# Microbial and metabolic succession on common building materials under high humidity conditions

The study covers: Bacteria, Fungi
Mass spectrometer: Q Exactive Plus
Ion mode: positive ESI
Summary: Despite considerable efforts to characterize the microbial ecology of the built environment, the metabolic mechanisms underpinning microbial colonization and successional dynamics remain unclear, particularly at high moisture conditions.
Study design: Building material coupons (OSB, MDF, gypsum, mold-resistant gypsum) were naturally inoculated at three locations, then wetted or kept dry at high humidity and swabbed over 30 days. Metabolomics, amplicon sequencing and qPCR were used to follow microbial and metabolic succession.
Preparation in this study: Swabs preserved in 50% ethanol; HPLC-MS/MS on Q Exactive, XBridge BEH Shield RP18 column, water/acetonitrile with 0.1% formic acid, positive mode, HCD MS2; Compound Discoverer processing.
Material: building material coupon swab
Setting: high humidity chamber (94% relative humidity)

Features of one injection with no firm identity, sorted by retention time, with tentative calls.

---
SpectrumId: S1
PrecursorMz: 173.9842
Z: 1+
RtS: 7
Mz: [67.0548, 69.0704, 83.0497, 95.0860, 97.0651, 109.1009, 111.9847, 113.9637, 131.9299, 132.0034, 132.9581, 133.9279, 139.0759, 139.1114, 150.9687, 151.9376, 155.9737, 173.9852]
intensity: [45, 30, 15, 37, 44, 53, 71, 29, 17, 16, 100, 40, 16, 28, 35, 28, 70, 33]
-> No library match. Candidate ion formulas, none certain: C5H4NO4S+, score 0.57. Under C5H4NO4S+: peaks explained: 132.9581 C3HO4S+, 113.9637 C3NO2S+, 111.9847 C4H2NOS+. Neutral losses: H2O to 155.9737, C2H4O2 to 113.9637.

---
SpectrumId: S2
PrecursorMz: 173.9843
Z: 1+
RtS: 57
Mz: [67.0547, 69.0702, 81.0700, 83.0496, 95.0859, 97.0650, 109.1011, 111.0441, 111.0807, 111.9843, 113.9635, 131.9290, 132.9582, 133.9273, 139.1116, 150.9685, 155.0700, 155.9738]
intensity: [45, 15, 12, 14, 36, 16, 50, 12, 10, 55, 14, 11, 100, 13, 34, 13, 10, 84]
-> Ion formula probably C5H4NO4S+.

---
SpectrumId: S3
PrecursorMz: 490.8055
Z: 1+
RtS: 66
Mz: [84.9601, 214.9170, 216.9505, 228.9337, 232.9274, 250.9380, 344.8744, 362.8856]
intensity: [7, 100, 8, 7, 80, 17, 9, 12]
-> Reads as inorganic or metal-containing ion.

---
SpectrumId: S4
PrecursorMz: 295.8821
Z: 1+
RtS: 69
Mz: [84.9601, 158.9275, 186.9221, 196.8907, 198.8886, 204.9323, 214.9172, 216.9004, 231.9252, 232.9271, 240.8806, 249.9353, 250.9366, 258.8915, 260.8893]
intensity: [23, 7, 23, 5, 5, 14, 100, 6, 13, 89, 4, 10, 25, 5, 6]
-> Reads as inorganic or metal-containing ion.

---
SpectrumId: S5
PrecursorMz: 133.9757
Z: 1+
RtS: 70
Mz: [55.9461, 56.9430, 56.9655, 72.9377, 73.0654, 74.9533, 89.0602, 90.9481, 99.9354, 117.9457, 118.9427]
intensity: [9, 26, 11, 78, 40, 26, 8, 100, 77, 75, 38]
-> Reads as inorganic or metal-containing ion.

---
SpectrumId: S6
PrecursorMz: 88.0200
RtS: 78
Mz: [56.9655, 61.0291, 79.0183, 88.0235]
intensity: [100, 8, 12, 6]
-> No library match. No formula scored well.

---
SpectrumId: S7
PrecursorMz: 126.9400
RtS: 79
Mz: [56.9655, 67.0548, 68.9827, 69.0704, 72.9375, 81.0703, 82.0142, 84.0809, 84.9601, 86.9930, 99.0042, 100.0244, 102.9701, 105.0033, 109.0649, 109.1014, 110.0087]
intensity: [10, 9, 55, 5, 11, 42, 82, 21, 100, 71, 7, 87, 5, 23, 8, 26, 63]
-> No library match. No formula scored well.

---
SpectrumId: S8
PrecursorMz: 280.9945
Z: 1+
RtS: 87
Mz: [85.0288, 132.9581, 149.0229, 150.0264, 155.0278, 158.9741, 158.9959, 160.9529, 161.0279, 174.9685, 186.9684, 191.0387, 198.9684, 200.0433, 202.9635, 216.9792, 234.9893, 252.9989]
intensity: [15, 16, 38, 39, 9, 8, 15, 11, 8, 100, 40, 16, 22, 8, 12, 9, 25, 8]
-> Reads as inorganic or metal-containing ion.
